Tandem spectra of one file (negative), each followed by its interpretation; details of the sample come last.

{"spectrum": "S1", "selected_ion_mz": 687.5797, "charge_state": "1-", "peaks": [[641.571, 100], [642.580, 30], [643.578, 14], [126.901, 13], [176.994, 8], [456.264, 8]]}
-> Likely inorganic or metal-containing ion. (p = 0.80). Elutes at 10.5 min.

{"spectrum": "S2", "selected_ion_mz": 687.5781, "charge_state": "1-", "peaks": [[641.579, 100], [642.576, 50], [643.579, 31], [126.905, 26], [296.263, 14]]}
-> Likely inorganic or metal-containing ion. (p = 0.80). Elutes at 10.3 min.

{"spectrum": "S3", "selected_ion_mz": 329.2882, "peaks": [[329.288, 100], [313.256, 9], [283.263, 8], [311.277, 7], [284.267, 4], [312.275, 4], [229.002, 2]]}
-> Best ion formula, uncertain: C20H41OS-. This scan alone may not settle the call. Elutes at 10.3 min.

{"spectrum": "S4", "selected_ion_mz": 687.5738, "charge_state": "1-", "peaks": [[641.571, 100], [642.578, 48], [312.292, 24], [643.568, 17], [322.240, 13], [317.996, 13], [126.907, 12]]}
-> Likely inorganic or metal-containing ion. (p = 0.80). Elutes at 10.4 min.

{"spectrum": "S5", "selected_ion_mz": 533.4064, "peaks": [[473.386, 100, "C27H53O6-"], [474.388, 36], [475.387, 7], [126.904, 3], [276.712, 3]]}
-> Best ion formula, uncertain: C29H57O8-. This ion alone may not settle the call. (p = 0.73). Elutes at 10.5 min.

{"spectrum": "S6", "selected_ion_mz": 519.3899, "charge_state": "1-", "peaks": [[473.385, 100, "C27H53O6-"], [474.387, 27], [459.325, 4], [475.366, 4, "C26H51O7-"]]}
-> Ion formula C28H55O8-; adduct and structure open. This scan alone may not settle the call. (p = 0.96). Elutes at 10.4 min.

{"spectrum": "S7", "selected_ion_mz": 519.3908, "charge_state": "1-", "peaks": [[473.385, 100, "C27H53O6-"], [474.388, 31], [475.383, 7], [140.938, 5], [159.047, 4]]}
-> Ion formula C28H55O8-; adduct and structure open. This scan alone may not settle the call. (p = 0.92). Elutes at 10.3 min.

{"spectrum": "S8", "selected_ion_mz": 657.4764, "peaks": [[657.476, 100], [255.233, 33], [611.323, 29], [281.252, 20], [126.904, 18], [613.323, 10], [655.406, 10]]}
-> Best ion formula, uncertain: C40H65O7-. This scan alone may not settle the call. Elutes at 10.5 min.

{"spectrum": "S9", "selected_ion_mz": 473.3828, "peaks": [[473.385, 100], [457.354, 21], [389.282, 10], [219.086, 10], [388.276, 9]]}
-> Best ion formula, uncertain: C27H53O6-. This scan alone may not settle the call. Elutes at 10.4 min.

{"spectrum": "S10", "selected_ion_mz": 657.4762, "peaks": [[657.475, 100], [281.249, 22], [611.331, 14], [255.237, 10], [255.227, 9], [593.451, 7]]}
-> Best ion formula, uncertain: C40H65O7-. This scan alone may not settle the call. Elutes at 10.4 min.

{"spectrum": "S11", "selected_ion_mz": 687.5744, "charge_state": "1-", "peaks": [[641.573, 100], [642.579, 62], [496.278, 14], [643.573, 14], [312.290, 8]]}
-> Likely inorganic or metal-containing ion. (p = 0.80). Elutes at 10.4 min.

{"spectrum": "S12", "selected_ion_mz": 329.2888, "peaks": [[329.288, 100, "C20H41OS- precursor"], [313.258, 12, "C19H37OS-"], [283.265, 7], [295.248, 4], [311.278, 4, "C20H39S-"], [312.280, 3]]}
-> Best ion formula, uncertain: C20H41OS-. This scan alone may not settle the call. (p = 0.70). Elutes at 10.5 min.

{"spectrum": "S13", "selected_ion_mz": 473.3849, "peaks": [[473.384, 100, "C27H53O6- precursor"], [457.353, 19, "C26H49O6-"], [387.279, 12], [219.088, 7, "C9H15O6-"]]}
-> Best ion formula, uncertain: C27H53O6-. This scan alone may not settle the call. (p = 0.82). Elutes at 10.5 min.

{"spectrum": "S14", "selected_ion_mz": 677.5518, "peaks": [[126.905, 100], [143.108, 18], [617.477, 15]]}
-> Likely inorganic or metal-containing ion. This scan alone may not settle the call. (p = 0.78). Elutes at 10.5 min.

{"spectrum": "S15", "selected_ion_mz": 533.4063, "peaks": [[473.384, 100, "C27H53O6-"], [474.387, 36], [475.380, 6], [126.904, 5], [497.312, 3]]}
-> Best ion formula, uncertain: C29H57O8-. This ion alone may not settle the call. (p = 0.73). Elutes at 10.5 min.

{"spectrum": "S16", "selected_ion_mz": 519.3891, "charge_state": "1-", "peaks": [[473.383, 100, "C27H53O6-"], [474.387, 37], [475.385, 16], [459.327, 6], [193.042, 6], [219.085, 6]]}
-> Ion formula C28H55O8-; adduct and structure open. This scan alone may not settle the call. (p = 0.96). Elutes at 10.5 min.

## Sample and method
Organism: Asparagopsis taxiformis
Acquired on: Bruker timsTOF
Study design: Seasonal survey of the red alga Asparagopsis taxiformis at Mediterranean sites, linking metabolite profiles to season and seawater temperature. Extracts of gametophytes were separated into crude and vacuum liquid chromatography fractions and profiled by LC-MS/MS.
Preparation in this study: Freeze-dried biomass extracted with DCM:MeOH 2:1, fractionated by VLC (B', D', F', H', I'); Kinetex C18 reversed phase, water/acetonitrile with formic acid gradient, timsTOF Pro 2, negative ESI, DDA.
This injection: time: Fall; sampling year: 2021; material: gametophyte thalli; extract: crude extract
Title: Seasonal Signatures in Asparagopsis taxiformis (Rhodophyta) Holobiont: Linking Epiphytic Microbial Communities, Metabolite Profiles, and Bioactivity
